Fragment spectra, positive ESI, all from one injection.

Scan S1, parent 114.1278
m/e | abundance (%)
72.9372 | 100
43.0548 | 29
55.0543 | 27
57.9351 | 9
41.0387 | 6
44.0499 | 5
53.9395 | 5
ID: Ion formula C7H16N+; adduct and structure open. Some main peaks are unassigned, so the spectrum may be mixed. RT = 1571 s

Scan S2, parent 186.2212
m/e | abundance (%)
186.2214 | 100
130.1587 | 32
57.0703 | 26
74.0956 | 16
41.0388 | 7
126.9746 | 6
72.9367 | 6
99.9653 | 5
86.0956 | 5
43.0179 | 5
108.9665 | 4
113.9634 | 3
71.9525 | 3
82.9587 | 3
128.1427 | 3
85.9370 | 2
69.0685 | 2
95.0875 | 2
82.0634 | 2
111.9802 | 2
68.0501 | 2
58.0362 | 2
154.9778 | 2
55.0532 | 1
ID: Tentative composition C12H28N+. The call may need more than this one scan. Estimated probability 0.84. RT = 1569 s.
Peak formulas, by exact mass: 41.0388 = C3H5+ (loss of C9H23N) | 55.0532 = C4H7+ (loss of C8H21N) | 57.0703 = C4H9+ (loss of C8H19N) | 74.0956 = C4H12N+ (loss of C8H16) | 86.0956 = C5H12N+ (loss of C7H16) | 128.1427 = C8H18N+ (loss of C4H10) | 130.1587 = C8H20N+ (loss of C4H8) | 186.2214 = precursor

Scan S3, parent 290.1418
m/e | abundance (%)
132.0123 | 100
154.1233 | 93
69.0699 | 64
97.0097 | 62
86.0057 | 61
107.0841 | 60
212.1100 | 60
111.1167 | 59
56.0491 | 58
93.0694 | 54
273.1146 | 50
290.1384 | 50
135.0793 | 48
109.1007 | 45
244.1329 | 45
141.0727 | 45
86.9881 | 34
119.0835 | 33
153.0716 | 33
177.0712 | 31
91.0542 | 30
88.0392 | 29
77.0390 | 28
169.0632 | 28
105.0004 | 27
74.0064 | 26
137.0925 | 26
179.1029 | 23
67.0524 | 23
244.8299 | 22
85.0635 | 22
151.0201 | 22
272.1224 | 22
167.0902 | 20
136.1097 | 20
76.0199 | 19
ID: Losses from the precursor: NH3 to 273.1146. Small ions: 111.1167 C8H15+, 109.1007 C8H13+, 93.0694 C7H9+, 91.0542 C7H7+, 88.0392 C3H6NO2+, 77.0390 C6H5+, 69.0699 C5H9+, 56.0491 C3H6N+. Often a marker: 91.0542 (benzyl or tropylium); isomers are possible. Formula: undetermined. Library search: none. RT = 1491 s

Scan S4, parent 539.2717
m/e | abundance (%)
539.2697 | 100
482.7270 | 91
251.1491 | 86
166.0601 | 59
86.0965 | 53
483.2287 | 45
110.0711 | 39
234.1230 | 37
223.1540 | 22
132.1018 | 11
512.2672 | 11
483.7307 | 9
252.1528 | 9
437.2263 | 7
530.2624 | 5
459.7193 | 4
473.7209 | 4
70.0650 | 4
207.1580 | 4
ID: Small ions: 132.1018 C6H14NO2+, 110.0711 C5H8N3+, 86.0965 C5H12N+. Often a marker: 110.0711 (histidine immonium), 86.0965 (leucine or isoleucine immonium); isomers are possible. Formula: undetermined. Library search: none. RT = 1547 s

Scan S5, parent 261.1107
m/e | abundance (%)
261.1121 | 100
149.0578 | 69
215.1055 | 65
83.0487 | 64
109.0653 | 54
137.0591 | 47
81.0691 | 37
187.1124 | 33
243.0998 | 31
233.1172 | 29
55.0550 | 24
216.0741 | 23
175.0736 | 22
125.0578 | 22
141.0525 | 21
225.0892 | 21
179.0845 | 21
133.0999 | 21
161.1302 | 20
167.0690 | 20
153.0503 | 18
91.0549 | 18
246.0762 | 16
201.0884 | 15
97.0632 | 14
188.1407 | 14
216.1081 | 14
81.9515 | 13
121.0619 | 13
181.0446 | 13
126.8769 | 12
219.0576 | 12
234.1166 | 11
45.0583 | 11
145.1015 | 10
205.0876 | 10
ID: Tentative composition C15H17O4+. This scan alone may not settle the call. RT = 1538 s

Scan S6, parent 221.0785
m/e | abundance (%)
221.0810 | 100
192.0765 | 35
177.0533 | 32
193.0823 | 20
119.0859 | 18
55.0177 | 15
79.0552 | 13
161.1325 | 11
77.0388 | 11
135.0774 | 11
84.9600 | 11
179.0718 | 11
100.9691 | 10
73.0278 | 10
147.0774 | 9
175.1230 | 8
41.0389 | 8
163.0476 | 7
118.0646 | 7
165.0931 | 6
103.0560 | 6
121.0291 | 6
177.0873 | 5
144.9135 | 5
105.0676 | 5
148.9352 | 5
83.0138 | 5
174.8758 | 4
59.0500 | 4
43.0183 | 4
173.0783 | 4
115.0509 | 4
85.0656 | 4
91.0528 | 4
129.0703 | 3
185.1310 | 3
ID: Losses from the precursor: CO to 193.0823, CO2 to 177.0873, C2H2O3 to 147.0774, C3H2O3 to 135.0774. Small ions: 119.0859 C9H11+, 118.0646 C8H8N+, 77.0388 C6H5+, 73.0278 C3H5O2+, 55.0177 C3H3O+, 43.0183 C2H3O+, 41.0389 C3H5+. Formula: undetermined. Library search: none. RT = 1526 s

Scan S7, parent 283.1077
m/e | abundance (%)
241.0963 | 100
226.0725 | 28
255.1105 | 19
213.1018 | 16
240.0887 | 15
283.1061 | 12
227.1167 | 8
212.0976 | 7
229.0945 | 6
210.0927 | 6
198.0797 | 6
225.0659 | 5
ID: Tentative composition C16H15N2O3+. Another ion of the same compound would help confirm this. Estimated probability 0.82. RT = 1514 s.
Peak formulas, by exact mass: 213.1018 = C13H13N2O+ (loss of C3H2O2) | 225.0659 = C13H9N2O2+ (loss of C3H6O) | 226.0725 = C13H10N2O2+• | 227.1167 = C14H15N2O+ (loss of C2O2) | 240.0887 = C14H12N2O2+• | 241.0963 = C14H13N2O2+ (loss of C2H2O) | 283.1061 = precursor

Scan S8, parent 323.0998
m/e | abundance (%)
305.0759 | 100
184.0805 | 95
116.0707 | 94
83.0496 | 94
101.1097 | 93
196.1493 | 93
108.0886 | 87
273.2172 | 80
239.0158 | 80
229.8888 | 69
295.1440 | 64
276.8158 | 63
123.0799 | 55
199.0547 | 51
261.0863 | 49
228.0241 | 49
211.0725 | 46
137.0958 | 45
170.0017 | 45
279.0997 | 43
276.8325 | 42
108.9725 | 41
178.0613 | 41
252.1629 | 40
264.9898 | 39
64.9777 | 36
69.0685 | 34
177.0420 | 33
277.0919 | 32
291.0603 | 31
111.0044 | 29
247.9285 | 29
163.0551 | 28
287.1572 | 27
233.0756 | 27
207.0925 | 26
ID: Losses from the precursor: C6H10O4 to 177.0420. Small ions: 137.0958 C9H13O+, 116.0707 C5H10NO2+, 83.0496 C5H7O+. Formula: undetermined. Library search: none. RT = 1515 s

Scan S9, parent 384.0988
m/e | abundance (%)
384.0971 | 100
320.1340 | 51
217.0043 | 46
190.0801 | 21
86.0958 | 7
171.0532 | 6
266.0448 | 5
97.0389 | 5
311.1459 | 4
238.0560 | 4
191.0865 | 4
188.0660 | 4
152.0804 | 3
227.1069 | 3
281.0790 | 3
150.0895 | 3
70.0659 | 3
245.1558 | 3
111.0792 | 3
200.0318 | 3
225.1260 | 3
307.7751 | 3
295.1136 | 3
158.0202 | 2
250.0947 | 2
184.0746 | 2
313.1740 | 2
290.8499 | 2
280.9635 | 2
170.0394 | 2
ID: Ion formula C17H19N3NaO4S+; adduct and structure open. RT = 1495 s

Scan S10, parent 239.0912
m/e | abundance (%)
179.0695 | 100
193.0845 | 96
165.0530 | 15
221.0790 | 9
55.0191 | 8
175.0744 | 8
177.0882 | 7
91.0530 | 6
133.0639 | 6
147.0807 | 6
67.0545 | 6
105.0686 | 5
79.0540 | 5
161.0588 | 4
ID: Tentative composition C12H15O5+. The call may need more than this one scan. Estimated probability 0.63. RT = 1561 s.
Peak formulas, by exact mass: 67.0545 = C5H7+ (loss of C7H8O5) | 79.0540 = C6H7+ (loss of C6H8O5) | 133.0639 = C9H9O+ (loss of C3H6O4) | 147.0807 = C10H11O+ (loss of C2H4O4) | 161.0588 = C10H9O2+ (loss of C2H6O3) | 175.0744 = C11H11O2+ (loss of CH2O2 + H2O) | 179.0695 = C10H11O3+ (loss of C2H4O2) | 193.0845 = C11H13O3+ (loss of CH2O2)
Structure candidates for C12H14O5 [M+H]+, most likely first: 3-carboxy-4-methyl-5-propylene-2-furanpropanoic acid, CC=Cc1oc(CCC(=O)O)c(C(=O)O)c1C, p=0.21 | 3,4-dimethyl-5-carboxyethyl-2-furanacrylic acid, Cc1c(C=CC(=O)O)oc(CCC(=O)O)c1C, p=0.03 | something else, p=0.76

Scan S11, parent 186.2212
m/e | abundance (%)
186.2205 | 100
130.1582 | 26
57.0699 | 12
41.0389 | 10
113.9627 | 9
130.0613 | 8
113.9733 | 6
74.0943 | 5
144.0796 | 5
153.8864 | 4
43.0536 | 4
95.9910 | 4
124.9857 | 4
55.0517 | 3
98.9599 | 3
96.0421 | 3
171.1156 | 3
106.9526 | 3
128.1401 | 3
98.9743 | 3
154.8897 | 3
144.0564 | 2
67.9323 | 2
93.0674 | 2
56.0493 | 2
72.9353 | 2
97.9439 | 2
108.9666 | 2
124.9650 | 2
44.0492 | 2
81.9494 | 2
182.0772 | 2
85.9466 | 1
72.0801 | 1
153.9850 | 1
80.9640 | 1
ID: Ion formula C12H28N+; adduct and structure open. RT = 1516 s

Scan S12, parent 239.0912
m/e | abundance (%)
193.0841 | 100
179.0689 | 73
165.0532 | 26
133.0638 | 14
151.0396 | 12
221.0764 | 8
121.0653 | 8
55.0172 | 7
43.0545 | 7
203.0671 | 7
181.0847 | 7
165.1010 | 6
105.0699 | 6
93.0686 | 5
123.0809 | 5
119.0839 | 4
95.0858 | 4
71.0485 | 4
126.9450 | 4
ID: Tentative composition C12H15O5+. The call may need more than this one scan. RT = 1517 s

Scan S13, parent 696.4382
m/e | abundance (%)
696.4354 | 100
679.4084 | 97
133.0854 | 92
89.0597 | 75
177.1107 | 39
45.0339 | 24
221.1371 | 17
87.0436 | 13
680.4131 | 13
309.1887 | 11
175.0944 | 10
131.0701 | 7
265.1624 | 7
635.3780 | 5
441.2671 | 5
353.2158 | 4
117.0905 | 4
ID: Likely HO-PEG15-OH, OCCOCCOCCOCCOCCOCCOCCOCCOCCOCCOCCOCCOCCOCCOCCO (C30H62O16, [M+NH4]+). Class: Organooxygen compounds. Estimated probability 0.75. RT = 1559 s.
Peak formulas, by exact mass: 45.0339 = C2H5O+ | 87.0436 = C4H7O2+ | 89.0597 = C4H9O2+ from *CCOCCO | 117.0905 = C6H13O2+ | 131.0701 = C6H11O3+ | 133.0854 = C6H13O3+ from *CCOCCOCCO | 221.1371 = C10H21O5+ from *CCOCCOCCOCCOCCO | 309.1887 = C14H29O7+ from *CCOCCOCCOCCOCCOCCOCCO | 353.2158 = C16H33O8+ from *CCOCCOCCOCCOCCOCCOCCOCCO | 679.4084 = C30H63O16+ (loss of NH3) | 696.4354 = precursor
Structure candidates for C30H62O16 [M+NH4]+, most likely first: HO-PEG15-OH, OCCOCCOCCOCCOCCOCCOCCOCCOCCOCCOCCOCCOCCOCCOCCO, p=0.75 | something else, p=0.25

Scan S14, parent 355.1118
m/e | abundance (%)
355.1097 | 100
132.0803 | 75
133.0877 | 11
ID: Small ions: 132.0803 C9H10N+. Ranked ion formulas (unconfirmed): C19H19N2O3S+, score 0.33. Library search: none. RT = 1553 s

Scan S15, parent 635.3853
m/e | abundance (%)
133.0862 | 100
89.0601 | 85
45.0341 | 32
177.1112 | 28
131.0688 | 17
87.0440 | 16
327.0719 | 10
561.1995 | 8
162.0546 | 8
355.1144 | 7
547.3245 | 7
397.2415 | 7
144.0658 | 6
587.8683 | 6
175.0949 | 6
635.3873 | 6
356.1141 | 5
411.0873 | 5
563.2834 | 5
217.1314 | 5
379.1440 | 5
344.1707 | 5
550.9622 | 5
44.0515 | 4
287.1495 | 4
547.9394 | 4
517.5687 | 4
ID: Likely HO-PEG14-OH, OCCOCCOCCOCCOCCOCCOCCOCCOCCOCCOCCOCCOCCOCCO (C28H58O15, [M+H]+). Class: Organooxygen compounds. Estimated probability 0.85. RT = 1503 s.
Peak formulas, by exact mass: 45.0341 = C2H5O+ | 87.0440 = C4H7O2+ | 89.0601 = C4H9O2+ from *CCOCCO | 133.0862 = C6H13O3+ from *CCOCCOCCO | 177.1112 = C8H17O4+ from *CCOCCOCCOCCO | 287.1495 = C14H23O6+ | 379.1440 = C12H27O13+ | 397.2415 = C18H37O9+ from *CCOCCOCCOCCOCCOCCOCCOCCOCCO | 635.3873 = precursor
Structure candidates for C28H58O15 [M+H]+, most likely first: HO-PEG14-OH, OCCOCCOCCOCCOCCOCCOCCOCCOCCOCCOCCOCCOCCOCCO, p=0.85 | COC(COCCO)COCC(COCC(COCC(COCC(COCC(COCCO)OC)OC)OC)OC)OC, p=0.05 | something else, p=0.10

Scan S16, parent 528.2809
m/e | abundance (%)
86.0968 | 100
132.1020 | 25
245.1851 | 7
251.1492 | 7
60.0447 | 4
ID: Small ions: 132.1020 C6H14NO2+, 86.0968 C5H12N+. Often a marker: 86.0968 (leucine or isoleucine immonium); isomers are possible. Formula: undetermined. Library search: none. RT = 1543 s

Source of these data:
Species: Homo sapiens
Acquired on: 6545 Q-TOF LC/MS
Dataset: Metabolomics Workbench ST001753 - GNPS Modifying Chromatography Conditions for Improved Unknown Feature Identification in Untargeted Metabolomics
Tags: GNPS
